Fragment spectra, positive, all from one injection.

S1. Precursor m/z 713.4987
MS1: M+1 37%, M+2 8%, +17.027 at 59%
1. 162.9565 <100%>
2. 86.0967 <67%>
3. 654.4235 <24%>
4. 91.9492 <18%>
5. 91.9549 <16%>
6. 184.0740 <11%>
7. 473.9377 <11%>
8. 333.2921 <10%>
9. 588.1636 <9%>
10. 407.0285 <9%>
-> Likely the lipid SM 32:1;O2 (C37H75N2O6P, [M+K]+). This ion alone may not settle the call. It comes off at 6.9 min. Energy setting: 27.5.
Peak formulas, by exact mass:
86.0967 = C5H12N+
162.9565 = C2H5KO4P+
654.4235 = C34H66KNO6P+ (C3H9N lost)

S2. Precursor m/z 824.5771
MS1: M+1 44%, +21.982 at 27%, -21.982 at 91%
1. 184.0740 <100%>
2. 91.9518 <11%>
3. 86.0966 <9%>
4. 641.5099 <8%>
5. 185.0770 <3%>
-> Likely the lipid PC 38:5;O (C46H82NO9P, [M+H]+). A better scan would help confirm this. It comes off at 6.9 min. Energy setting: 27.5.
Peak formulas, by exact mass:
86.0966 = C5H12N+
184.0740 = C5H15NO4P+

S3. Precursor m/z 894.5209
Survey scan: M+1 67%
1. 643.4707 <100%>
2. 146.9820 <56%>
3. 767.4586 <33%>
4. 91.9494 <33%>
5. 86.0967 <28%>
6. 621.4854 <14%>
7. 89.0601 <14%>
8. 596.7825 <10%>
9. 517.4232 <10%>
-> By mass alone: 89.0601 C4H9O2+, 86.0967 C5H12N+. Commonly read as 86.0967 (leucine or isoleucine immonium), though other structures fit. No formula scored well. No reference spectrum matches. It comes off at 7.1 min. Energy setting: 27.5.

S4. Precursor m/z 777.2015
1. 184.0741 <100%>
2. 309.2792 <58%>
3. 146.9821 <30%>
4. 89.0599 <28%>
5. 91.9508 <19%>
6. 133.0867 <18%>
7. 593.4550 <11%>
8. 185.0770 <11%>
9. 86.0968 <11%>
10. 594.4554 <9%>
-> By mass alone: 89.0599 C4H9O2+, 86.0968 C5H12N+. Commonly read as 89.0599 (polyethylene glycol unit), though other structures fit. No formula scored well. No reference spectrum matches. The spectrum may be mixed. It comes off at 7.0 min. Energy setting: 27.5.

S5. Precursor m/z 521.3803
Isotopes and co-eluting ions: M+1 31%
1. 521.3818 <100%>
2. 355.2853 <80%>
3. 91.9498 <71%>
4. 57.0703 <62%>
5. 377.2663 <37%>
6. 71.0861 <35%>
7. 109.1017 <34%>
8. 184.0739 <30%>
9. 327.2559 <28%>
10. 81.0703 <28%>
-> By mass alone: 109.1017 C8H13+, 81.0703 C6H9+, 71.0861 C5H11+, 57.0703 C4H9+. No formula scored well. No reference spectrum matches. It comes off at 7.0 min. Energy setting: 27.5.

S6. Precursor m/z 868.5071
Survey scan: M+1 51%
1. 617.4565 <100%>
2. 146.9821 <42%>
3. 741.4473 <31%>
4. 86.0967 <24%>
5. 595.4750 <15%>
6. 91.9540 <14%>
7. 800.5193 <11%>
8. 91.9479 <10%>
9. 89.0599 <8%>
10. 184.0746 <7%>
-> By mass alone: 89.0599 C4H9O2+, 86.0967 C5H12N+. No formula scored well. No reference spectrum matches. It comes off at 6.9 min. Energy setting: 27.5.

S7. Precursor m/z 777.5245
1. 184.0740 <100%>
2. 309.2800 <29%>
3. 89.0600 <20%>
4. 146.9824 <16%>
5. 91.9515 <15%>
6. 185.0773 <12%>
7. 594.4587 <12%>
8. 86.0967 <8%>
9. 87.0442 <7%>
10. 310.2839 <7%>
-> Ion formula probably C42H76NNaO8P+. What was isolated is the M+1 isotope of that ion. The spectrum may be mixed. It comes off at 6.9 min. Energy setting: 27.5.

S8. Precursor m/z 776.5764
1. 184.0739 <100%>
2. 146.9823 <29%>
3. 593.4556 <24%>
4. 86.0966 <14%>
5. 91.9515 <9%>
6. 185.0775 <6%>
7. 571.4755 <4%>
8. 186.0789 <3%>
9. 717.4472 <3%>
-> A weak lead: PC 34:1;O, C42H82NO9P, [M+H]+. The spectrum may be mixed. It comes off at 7.0 min. Energy setting: 27.5.
Peak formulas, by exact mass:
86.0966 = C5H12N+
184.0739 = C5H15NO4P+
593.4556 = C32H66O7P+

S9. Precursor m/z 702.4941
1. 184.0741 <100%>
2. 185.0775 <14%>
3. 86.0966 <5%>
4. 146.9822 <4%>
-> Ion formula probably C36H72NNaO8P+. What was isolated is the M+2 isotope of that ion. The spectrum may be mixed. It comes off at 7.1 min. Energy setting: 27.5.

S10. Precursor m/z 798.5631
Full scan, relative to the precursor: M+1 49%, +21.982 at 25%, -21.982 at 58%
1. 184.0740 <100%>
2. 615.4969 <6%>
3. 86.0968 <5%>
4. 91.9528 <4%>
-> Likely the lipid PC 36:4;O (C44H80NO9P, [M+H]+). It comes off at 6.9 min. Energy setting: 27.5.
Peak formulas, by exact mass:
86.0968 = C5H12N+
184.0740 = C5H15NO4P+

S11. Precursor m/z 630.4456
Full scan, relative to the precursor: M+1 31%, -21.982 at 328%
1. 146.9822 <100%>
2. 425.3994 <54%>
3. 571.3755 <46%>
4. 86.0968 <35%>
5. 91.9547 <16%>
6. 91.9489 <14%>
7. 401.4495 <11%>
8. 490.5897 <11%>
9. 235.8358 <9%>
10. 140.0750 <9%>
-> Likely formula C32H66NO7P ([M+Na]+, ion C32H66NNaO7P+). Likely class: Glycerophospholipids. It comes off at 7.1 min. Energy setting: 27.5.
Peak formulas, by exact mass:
86.0968 = C5H12N+
146.9822 = C2H5NaO4P+
425.3994 = C27H53O3+
571.3755 = C29H57NaO7P+ (C3H9N lost)

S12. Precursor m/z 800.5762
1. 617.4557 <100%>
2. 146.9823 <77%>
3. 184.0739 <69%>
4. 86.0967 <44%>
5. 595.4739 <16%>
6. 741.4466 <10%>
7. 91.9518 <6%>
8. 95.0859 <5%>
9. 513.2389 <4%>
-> Likely formula C44H82NO9P ([M+H]+, ion C44H83NO9P+). Likely class: Glycerophospholipids. The spectrum may be mixed. It comes off at 6.9 min. Energy setting: 27.5.
Peak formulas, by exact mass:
86.0967 = C5H12N+
95.0859 = C7H11+
184.0739 = C5H15NO4P+
595.4739 = C32H68O7P+
617.4557 = C34H66O7P+

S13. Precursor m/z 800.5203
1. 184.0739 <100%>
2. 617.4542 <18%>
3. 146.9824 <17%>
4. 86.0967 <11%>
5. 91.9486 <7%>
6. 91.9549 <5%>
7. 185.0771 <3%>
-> Ion formula probably C44H76NNaO8P+. Likely class: Glycerophospholipids. The spectrum may be mixed. It comes off at 6.8 min. Energy setting: 27.5.
Peak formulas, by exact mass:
86.0967 = C5H12N+
146.9824 = C2H5NaO4P+

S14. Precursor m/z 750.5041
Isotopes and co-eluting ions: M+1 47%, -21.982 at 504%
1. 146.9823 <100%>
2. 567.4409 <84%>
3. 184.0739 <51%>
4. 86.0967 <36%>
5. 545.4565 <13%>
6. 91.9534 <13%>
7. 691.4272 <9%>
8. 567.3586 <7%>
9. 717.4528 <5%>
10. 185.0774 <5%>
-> Likely formula C40H74NO8P ([M+Na]+, ion C40H74NNaO8P+). Likely class: Glycerophospholipids. It comes off at 6.9 min. Energy setting: 27.5.
Peak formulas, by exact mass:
86.0967 = C5H12N+
146.9823 = C2H5NaO4P+
691.4272 = C37H65NaO8P+ (C3H9N lost)

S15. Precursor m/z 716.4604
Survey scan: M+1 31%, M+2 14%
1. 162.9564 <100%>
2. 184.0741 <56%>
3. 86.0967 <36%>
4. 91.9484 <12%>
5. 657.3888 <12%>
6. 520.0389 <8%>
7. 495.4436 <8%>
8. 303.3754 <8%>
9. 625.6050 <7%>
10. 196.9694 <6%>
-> Likely the lipid PC 28:0 (C36H72NO8P, [M+K]+). This ion alone may not settle the call. It comes off at 7.1 min. Energy setting: 27.5.
Peak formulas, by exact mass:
86.0967 = C5H12N+
162.9564 = C2H5KO4P+
657.3888 = C33H63KO8P+ (C3H9N lost)

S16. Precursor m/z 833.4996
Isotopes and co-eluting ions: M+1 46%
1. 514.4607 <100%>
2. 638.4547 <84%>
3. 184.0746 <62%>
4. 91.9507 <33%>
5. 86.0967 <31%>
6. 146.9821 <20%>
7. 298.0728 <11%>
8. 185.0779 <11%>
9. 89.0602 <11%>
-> By mass alone: 89.0602 C4H9O2+, 86.0967 C5H12N+. No formula scored well. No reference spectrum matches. It comes off at 6.9 min. Energy setting: 27.5.

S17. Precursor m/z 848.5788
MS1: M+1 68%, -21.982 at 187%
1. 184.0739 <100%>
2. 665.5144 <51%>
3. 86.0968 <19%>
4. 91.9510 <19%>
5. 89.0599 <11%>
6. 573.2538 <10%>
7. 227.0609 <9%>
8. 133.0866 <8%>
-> Ion formula probably C46H84NNaO9P+. It comes off at 6.9 min. Energy setting: 27.5.
Peak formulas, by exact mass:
86.0968 = C5H12N+

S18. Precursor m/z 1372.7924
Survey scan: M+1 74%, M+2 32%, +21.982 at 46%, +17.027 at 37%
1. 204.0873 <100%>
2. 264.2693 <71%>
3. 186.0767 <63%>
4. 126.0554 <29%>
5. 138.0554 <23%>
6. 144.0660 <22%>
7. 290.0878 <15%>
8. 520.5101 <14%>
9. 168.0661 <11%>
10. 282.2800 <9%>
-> [M+H]+ of C65H117N3O27; a weak lead is CCCCCCCCCCCCCC=CC(O)C(COC1OC(CO)C(OC2OC(CO)C(OC3OC(CO)C(O)C(O)C3NC(C)=O)C(OC3(C(=O)O)CC(O)C(NC(=O)CO)C(C(O)C(O)CO)O3)C2O)C(O)C1O)NC(=O)CCCCCCCCCCCCCCC or something close to it. Likely class: Sphingolipids. It comes off at 7.1 min. Energy setting: 27.5.
Structure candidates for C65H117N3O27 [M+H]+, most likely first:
CCCCCCCCCCCCCC=CC(O)C(COC1OC(CO)C(OC2OC(CO)C(OC3OC(CO)C(O)C(O)C3NC(C)=O)C(OC3(C(=O)O)CC(O)C(NC(=O)CO)C(C(O)C(O)CO)O3)C2O)C(O)C1O)NC(=O)CCCCCCCCCCCCCCC 0.38
other 0.62
Peak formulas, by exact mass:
126.0554 = C6H8NO2+
138.0554 = C7H8NO2+
144.0660 = C6H10NO3+
168.0661 = C8H10NO3+
186.0767 = C8H12NO4+
204.0873 = C8H14NO5+
264.2693 = C18H34N+
282.2800 = C18H36NO+
290.0878 = C11H16NO8+

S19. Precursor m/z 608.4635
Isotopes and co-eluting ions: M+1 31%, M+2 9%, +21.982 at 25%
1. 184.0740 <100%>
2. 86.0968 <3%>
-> Likely formula C32H66NO7P ([M+H]+, ion C32H67NO7P+). Likely class: Glycerophospholipids. It comes off at 7.0 min. Energy setting: 27.5.
Peak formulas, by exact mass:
184.0740 = C5H15NO4P+

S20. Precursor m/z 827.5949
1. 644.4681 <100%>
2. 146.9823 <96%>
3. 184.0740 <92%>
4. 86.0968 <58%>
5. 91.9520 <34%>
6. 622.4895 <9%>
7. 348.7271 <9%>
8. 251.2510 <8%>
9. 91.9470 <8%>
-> A weak lead: PC 38:4;O, C46H84NO9P, [M+H]+. What was isolated is the M+1 isotope of that ion. The spectrum may be mixed. It comes off at 7.0 min. Energy setting: 27.5.

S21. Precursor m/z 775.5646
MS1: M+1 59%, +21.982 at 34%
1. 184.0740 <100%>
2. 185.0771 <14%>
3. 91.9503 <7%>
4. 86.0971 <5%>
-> Likely the lipid PC 34:2;O (C42H80NO9P, [M+H]+). What was isolated is the M+1 isotope of that ion. It comes off at 7.0 min. Energy setting: 27.5.

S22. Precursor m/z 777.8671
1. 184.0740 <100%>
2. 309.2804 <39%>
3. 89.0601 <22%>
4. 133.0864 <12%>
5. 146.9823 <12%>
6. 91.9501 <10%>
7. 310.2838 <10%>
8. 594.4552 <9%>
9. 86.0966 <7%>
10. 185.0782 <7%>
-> By mass alone: 89.0601 C4H9O2+, 86.0966 C5H12N+. Commonly read as 89.0601 (polyethylene glycol unit), though other structures fit. No formula scored well. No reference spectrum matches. The spectrum may be mixed. It comes off at 7.0 min. Energy setting: 27.5.

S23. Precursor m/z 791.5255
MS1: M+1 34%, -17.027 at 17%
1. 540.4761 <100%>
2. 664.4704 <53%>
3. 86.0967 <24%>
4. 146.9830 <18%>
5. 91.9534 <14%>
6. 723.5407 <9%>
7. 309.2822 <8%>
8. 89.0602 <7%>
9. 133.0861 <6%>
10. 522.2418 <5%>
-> By mass alone: 89.0602 C4H9O2+, 86.0967 C5H12N+. Commonly read as 86.0967 (leucine or isoleucine immonium), though other structures fit. No formula scored well. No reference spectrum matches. It comes off at 7.1 min. Energy setting: 27.5.

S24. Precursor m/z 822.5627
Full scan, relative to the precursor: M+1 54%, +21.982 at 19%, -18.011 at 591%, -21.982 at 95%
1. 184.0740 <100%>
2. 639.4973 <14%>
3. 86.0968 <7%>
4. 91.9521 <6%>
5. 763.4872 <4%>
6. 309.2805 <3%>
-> Ion formula probably C44H82NNaO9P+. Likely class: Glycerophospholipids. This ion alone may not settle the call. It comes off at 6.9 min. Energy setting: 27.5.
Peak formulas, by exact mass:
86.0968 = C5H12N+
763.4872 = C41H73NaO9P+ (C3H9N lost)

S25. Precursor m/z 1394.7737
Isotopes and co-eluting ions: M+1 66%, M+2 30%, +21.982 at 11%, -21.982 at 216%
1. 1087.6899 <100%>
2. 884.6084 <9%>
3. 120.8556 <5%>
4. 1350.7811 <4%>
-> [M+Na]+ of C65H117N3O27; a weak lead is CCCCCCCCCCCCCC=CC(O)C(COC1OC(CO)C(OC2OC(CO)C(OC3OC(CO)C(O)C(O)C3NC(C)=O)C(OC3(C(=O)O)CC(O)C(NC(=O)CO)C(C(O)C(O)CO)O3)C2O)C(O)C1O)NC(=O)CCCCCCCCCCCCCCC or something close to it. It comes off at 7.1 min. Energy setting: 27.5.
Structure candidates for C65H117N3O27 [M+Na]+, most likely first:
CCCCCCCCCCCCCC=CC(O)C(COC1OC(CO)C(OC2OC(CO)C(OC3OC(CO)C(O)C(O)C3NC(C)=O)C(OC3(C(=O)O)CC(O)C(NC(=O)CO)C(C(O)C(O)CO)O3)C2O)C(O)C1O)NC(=O)CCCCCCCCCCCCCCC 0.30
other 0.70

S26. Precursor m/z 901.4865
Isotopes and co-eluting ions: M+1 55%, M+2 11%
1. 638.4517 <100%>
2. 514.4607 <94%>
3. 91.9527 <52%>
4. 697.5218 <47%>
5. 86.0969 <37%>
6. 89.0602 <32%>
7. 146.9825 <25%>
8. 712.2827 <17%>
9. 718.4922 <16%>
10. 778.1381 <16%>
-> By mass alone: 89.0602 C4H9O2+, 86.0969 C5H12N+. Commonly read as 89.0602 (polyethylene glycol unit), 86.0969 (leucine or isoleucine immonium), though other structures fit. No formula scored well. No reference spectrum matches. It comes off at 6.9 min. Energy setting: 27.5.

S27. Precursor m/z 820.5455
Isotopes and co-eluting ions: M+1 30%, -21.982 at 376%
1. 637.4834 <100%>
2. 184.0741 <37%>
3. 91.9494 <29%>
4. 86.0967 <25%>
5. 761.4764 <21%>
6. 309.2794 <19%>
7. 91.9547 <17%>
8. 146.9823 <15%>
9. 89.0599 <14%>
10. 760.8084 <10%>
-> Neutral losses: C3H9N to 761.4764. By mass alone: 89.0599 C4H9O2+, 86.0967 C5H12N+. No formula scored well. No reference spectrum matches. It comes off at 6.9 min. Energy setting: 27.5.

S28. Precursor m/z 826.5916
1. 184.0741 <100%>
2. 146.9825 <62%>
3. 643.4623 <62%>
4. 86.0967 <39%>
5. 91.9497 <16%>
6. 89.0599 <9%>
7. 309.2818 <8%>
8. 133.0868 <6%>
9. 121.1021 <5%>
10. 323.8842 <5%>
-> Likely the lipid PC 38:4;O (C46H84NO9P, [M+H]+). A better scan would help confirm this. The spectrum may be mixed. It comes off at 6.9 min. Energy setting: 27.5.
Peak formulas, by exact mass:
86.0967 = C5H12N+
121.1021 = C9H13+
184.0741 = C5H15NO4P+
309.2818 = C20H37O2+

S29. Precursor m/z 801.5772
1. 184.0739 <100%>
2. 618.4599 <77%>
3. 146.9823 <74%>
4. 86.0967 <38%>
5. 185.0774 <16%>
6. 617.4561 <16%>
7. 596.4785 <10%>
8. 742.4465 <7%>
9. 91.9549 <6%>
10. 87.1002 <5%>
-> Ion formula probably C44H83NO9P+. What was isolated is the M+1 isotope of that ion. The spectrum may be mixed. It comes off at 7.0 min. Energy setting: 27.5.

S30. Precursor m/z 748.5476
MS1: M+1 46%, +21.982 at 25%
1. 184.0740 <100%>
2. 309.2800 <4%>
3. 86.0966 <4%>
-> Likely formula C40H78NO9P ([M+H]+, ion C40H79NO9P+). Likely class: Glycerophospholipids. It comes off at 7.0 min. Energy setting: 27.5.
Peak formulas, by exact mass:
184.0740 = C5H15NO4P+
309.2800 = C20H37O2+

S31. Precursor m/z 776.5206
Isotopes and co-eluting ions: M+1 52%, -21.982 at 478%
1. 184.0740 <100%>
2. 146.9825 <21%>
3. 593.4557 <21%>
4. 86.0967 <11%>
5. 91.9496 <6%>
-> Composition C42H76NNaO8P+; not identified further. Likely class: Glycerophospholipids. A better scan would help confirm this. It comes off at 6.9 min. Energy setting: 27.5.
Peak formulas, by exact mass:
86.0967 = C5H12N+
146.9825 = C2H5NaO4P+

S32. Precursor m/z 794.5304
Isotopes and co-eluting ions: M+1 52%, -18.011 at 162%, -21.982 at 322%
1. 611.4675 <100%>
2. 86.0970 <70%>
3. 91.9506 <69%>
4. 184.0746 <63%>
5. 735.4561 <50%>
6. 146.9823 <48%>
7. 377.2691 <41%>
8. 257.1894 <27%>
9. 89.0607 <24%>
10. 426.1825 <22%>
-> A weak lead: PC 34:3;O, C42H78NO9P, [M+Na]+. It comes off at 6.9 min. Energy setting: 27.5.
Peak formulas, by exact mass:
86.0970 = C5H12N+
146.9823 = C2H5NaO4P+
735.4561 = C39H69NaO9P+ (C3H9N lost)

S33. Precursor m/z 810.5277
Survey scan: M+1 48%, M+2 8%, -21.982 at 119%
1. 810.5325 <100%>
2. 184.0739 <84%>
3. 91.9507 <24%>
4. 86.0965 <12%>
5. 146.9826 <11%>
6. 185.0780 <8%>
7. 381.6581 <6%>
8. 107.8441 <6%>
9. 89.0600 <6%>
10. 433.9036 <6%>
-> By mass alone: 89.0600 C4H9O2+, 86.0965 C5H12N+. No formula scored well. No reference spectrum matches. It comes off at 7.0 min. Energy setting: 27.5.

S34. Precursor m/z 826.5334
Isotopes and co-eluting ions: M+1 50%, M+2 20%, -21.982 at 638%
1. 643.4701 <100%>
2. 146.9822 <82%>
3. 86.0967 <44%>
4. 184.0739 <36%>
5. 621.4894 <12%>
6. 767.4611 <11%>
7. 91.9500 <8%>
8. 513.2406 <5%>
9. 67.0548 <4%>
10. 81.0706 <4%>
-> Likely formula C46H78NO8P ([M+Na]+, ion C46H78NNaO8P+). Likely class: Glycerophospholipids. It comes off at 7.1 min. Energy setting: 27.5.
Peak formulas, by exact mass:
67.0548 = C5H7+
81.0706 = C6H9+
86.0967 = C5H12N+
146.9822 = C2H5NaO4P+
513.2406 = C27H39NaO6P+
767.4611 = C43H69NaO8P+ (C3H9N lost)

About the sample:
Sample origin: Mus musculus
Acquired on: Thermo Q Exactive Orbitrap
Treatment: vehicle
Material: blood plasma
Medium: linoleic acid-enriched diet
Sample metadata: sample source: Plasma; diet: LA; chromatography: Reversed phase; Thermo Acclaim C30 (150 x 2.1mm,3um)
Title: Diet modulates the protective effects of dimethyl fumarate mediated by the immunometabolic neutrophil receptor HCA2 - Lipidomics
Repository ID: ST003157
